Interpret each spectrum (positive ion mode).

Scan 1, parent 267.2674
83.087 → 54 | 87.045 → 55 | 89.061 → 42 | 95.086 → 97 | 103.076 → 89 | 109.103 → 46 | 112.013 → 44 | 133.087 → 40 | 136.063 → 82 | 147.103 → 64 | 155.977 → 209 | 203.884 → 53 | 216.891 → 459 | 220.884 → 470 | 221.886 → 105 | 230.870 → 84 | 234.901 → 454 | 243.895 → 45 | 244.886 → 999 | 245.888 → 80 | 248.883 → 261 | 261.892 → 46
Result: Ion formula probably C18H35O+. This scan alone may not settle the call. Some main peaks are unassigned, so the spectrum may be mixed. Elutes at 10 s.

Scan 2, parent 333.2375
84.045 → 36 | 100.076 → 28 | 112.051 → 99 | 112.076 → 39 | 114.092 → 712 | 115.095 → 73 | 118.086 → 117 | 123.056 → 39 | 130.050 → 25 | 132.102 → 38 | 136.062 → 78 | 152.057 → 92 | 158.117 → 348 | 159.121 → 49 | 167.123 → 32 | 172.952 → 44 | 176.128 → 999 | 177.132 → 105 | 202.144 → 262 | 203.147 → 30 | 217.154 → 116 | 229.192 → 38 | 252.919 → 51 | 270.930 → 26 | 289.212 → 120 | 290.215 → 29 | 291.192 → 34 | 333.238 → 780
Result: By mass alone: 118.086 C5H12NO2+. Ranked ion formulas (unconfirmed): C16H33N2O5+, score 0.21. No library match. Elutes at 24 s.

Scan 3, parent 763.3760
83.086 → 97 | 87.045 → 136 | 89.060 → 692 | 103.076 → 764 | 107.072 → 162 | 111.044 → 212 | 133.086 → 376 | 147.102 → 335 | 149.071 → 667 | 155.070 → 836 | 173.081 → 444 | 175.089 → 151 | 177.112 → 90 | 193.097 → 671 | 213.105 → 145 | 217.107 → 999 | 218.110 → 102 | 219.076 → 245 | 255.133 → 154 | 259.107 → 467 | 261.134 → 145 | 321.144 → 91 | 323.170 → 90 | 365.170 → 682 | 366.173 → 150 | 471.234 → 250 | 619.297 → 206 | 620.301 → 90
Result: By mass alone: 89.060 C4H9O2+, 87.045 C4H7O2+, 83.086 C6H11+. No formula scored well. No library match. Elutes at 270 s.

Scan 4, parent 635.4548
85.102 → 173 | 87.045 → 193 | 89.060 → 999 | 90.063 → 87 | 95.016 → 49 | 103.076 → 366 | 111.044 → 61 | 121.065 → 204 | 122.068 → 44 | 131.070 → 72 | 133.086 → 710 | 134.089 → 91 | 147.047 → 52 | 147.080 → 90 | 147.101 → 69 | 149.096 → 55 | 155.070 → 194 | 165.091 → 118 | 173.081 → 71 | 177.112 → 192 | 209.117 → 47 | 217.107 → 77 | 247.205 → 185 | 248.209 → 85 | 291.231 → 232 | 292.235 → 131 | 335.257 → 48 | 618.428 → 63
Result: Likely Nonoxynol-9, CCCCCCCCCc1ccc(OCCOCCOCCOCCOCCOCCOCCOCCOCCO)cc1 (C33H60O10, [M+NH4]+). The selected precursor is its M+1 isotope peak. Confidence 0.72. Elutes at 404 s.

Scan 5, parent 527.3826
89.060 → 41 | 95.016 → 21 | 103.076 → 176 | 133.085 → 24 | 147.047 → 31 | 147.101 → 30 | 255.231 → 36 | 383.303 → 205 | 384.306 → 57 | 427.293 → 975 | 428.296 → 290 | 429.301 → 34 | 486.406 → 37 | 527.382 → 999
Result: Ranked ion formulas (unconfirmed): C32H51N2O4+, score 0.14. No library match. Elutes at 507 s.

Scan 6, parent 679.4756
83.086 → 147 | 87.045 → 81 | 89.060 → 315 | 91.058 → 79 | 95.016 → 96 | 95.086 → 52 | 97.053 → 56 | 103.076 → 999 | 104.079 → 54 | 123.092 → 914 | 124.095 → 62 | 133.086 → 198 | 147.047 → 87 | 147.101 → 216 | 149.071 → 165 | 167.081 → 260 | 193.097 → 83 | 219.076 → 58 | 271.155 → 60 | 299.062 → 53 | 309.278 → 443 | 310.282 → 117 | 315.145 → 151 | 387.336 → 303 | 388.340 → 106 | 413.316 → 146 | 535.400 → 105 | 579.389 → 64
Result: By mass alone: 89.060 C4H9O2+, 87.045 C4H7O2+, 83.086 C6H11+. No formula scored well. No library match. Elutes at 510 s.

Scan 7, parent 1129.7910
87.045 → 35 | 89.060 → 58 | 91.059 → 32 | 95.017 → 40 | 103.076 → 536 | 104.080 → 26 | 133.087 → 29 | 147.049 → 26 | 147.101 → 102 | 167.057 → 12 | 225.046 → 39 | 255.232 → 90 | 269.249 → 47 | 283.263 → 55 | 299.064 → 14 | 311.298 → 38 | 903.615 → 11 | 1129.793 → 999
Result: By mass alone: 89.060 C4H9O2+, 87.045 C4H7O2+. No formula scored well. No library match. Elutes at 625 s.

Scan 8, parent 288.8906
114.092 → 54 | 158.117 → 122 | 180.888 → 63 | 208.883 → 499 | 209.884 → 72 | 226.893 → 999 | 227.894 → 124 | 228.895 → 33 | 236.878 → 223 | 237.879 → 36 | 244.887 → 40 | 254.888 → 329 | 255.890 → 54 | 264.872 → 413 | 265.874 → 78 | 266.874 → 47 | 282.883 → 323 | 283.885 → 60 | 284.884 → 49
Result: Reads as inorganic or metal-containing ion. Confidence 0.80. Elutes at 670 s.

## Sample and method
Sample origin: Homo sapiens
Instrument: Q Exactive
Preparation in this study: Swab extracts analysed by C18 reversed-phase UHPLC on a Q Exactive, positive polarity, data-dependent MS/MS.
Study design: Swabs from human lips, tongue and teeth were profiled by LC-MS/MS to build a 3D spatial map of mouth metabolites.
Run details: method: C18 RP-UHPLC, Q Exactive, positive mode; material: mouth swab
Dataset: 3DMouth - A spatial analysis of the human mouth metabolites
Tags: Human, Swab, Mouth, Teeth
